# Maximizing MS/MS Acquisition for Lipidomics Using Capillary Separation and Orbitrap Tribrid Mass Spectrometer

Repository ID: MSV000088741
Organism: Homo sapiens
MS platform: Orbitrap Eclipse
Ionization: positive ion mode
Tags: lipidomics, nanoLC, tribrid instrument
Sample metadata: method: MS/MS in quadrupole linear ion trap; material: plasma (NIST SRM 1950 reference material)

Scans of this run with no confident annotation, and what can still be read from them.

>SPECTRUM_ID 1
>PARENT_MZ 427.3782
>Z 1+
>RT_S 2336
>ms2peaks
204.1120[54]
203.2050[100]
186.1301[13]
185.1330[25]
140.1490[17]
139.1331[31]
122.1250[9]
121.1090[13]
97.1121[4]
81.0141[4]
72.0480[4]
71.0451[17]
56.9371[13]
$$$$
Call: The ion is C26H51O4+. This scan alone may not settle the call. Some main peaks are unassigned, so the spectrum may be mixed.

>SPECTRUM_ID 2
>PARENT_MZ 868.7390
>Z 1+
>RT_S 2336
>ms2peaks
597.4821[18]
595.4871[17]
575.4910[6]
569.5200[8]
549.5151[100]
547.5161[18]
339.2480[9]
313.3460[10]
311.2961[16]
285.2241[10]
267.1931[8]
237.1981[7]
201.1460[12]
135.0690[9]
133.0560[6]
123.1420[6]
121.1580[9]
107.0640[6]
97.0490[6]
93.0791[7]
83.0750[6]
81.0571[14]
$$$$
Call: Best ion formula, uncertain: C55H98NO6+.

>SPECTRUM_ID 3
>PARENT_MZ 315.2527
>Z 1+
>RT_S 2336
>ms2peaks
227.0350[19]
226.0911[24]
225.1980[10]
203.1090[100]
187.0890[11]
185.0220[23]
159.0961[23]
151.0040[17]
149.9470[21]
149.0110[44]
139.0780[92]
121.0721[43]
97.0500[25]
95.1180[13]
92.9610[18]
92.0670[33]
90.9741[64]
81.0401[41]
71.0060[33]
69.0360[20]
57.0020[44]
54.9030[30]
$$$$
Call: Best ion formula, uncertain: C18H35O4+. This scan alone may not settle the call. Some main peaks are unassigned, so the spectrum may be mixed.

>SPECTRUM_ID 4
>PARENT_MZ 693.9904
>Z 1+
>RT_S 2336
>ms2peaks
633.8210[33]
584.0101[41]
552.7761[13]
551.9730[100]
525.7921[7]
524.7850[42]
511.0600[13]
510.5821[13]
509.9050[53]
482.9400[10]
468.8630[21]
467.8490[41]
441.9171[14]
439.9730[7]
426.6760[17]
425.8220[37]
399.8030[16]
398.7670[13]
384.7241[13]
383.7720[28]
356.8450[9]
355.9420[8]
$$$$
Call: Reads as inorganic or metal-containing ion.

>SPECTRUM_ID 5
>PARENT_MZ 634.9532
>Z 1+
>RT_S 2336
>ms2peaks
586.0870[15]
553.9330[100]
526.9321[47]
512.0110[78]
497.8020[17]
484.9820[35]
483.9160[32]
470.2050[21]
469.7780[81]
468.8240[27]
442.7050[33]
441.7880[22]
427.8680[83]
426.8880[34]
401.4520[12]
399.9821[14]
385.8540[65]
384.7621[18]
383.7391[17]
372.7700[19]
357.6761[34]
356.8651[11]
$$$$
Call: Reads as inorganic or metal-containing ion.

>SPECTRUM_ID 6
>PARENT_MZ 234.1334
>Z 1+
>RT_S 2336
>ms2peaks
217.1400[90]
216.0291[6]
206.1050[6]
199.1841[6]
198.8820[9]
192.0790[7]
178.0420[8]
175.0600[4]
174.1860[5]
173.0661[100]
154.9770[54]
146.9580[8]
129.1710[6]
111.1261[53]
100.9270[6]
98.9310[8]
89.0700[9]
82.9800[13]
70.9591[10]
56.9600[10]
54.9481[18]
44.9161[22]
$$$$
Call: Best ion formula, uncertain: C10H20NO5+. Some main peaks are unassigned, so the spectrum may be mixed.

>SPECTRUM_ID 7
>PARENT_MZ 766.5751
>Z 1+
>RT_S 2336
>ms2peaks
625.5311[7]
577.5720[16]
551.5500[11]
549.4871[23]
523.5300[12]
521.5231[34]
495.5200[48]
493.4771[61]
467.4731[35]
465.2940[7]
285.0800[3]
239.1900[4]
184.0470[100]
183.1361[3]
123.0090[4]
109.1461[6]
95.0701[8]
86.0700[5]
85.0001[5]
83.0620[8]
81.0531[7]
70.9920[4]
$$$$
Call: Best ion formula, uncertain: C44H81NO7P+.

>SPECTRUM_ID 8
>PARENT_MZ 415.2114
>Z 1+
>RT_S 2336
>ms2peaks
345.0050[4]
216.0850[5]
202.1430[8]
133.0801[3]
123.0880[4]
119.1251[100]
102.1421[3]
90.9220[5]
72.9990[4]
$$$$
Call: Best ion formula, uncertain: C24H31O6+. This scan alone may not settle the call. Some main peaks are unassigned, so the spectrum may be mixed.

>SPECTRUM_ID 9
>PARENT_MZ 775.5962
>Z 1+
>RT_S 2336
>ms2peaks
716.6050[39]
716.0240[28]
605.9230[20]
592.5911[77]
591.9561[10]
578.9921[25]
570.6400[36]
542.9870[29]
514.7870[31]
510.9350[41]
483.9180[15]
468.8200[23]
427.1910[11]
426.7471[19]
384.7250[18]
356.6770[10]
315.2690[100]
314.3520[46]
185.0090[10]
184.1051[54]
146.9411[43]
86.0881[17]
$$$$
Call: Best ion formula, uncertain: C42H84N2O8P+. Some main peaks are unassigned, so the spectrum may be mixed.

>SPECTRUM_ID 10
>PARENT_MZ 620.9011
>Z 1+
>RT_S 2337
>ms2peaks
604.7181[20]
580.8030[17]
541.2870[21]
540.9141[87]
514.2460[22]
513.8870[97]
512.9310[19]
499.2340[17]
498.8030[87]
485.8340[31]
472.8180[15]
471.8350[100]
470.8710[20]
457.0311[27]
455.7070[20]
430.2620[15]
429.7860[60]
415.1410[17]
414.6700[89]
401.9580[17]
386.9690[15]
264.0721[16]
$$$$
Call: Reads as inorganic or metal-containing ion.

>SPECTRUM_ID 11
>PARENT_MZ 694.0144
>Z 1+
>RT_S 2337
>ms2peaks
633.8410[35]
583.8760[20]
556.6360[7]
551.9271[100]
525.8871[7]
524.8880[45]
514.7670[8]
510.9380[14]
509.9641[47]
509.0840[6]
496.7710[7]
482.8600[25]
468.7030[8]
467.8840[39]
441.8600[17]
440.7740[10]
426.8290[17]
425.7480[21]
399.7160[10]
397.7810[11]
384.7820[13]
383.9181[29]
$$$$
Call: Reads as inorganic or metal-containing ion.

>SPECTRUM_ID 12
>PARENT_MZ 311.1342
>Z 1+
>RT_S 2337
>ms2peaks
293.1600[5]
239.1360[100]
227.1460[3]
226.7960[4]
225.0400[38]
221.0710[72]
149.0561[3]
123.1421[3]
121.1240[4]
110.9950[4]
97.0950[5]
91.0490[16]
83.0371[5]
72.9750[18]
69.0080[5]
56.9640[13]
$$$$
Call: Reads as siloxane background ion. This scan alone may not settle the call.

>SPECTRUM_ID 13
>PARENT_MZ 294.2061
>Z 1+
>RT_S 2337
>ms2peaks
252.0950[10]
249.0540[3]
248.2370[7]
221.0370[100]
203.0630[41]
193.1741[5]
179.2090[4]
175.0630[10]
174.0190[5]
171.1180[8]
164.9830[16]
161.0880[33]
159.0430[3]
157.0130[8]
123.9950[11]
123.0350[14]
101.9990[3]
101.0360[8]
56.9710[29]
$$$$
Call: Best ion formula, uncertain: C17H28NO3+. Some main peaks are unassigned, so the spectrum may be mixed.

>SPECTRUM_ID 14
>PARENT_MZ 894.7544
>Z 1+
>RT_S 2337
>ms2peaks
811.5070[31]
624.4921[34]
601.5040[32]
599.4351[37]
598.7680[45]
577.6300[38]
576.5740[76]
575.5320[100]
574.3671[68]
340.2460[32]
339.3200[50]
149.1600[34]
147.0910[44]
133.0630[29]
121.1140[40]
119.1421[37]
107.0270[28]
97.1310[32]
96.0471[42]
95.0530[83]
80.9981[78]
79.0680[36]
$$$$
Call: Best ion formula, uncertain: C57H100NO6+. Some main peaks are unassigned, so the spectrum may be mixed.

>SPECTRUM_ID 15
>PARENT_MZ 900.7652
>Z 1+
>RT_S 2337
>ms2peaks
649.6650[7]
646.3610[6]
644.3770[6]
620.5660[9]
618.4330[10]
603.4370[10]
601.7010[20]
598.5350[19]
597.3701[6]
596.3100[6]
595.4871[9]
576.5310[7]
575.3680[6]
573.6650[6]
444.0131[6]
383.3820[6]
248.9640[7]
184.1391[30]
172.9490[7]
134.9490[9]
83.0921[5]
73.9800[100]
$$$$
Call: Best ion formula, uncertain: C56H102NO7+. This ion alone may not settle the call.
